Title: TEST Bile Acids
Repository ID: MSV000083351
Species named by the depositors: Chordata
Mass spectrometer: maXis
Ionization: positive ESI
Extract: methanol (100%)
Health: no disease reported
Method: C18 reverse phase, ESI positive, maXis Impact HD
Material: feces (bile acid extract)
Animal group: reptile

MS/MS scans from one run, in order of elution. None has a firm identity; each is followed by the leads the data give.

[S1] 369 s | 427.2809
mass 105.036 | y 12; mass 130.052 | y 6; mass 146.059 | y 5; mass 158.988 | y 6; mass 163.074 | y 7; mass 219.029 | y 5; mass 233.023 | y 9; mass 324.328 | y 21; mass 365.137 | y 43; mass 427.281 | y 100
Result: Composition C25H40NaO4+; not identified further. Another ion of the same compound would help confirm this.

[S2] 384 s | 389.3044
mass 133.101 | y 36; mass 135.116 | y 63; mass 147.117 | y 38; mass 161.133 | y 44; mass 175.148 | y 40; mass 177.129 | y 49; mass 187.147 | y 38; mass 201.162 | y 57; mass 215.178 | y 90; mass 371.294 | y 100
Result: Composition C25H41O3+; not identified further.

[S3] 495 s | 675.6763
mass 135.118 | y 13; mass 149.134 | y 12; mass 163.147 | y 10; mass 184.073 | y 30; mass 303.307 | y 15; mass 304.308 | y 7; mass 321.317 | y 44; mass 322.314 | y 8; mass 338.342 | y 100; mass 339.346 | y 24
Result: Possibly a dimer of the ion at 338.342. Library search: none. No formula scored well. Small ions: 163.147 C12H19+.
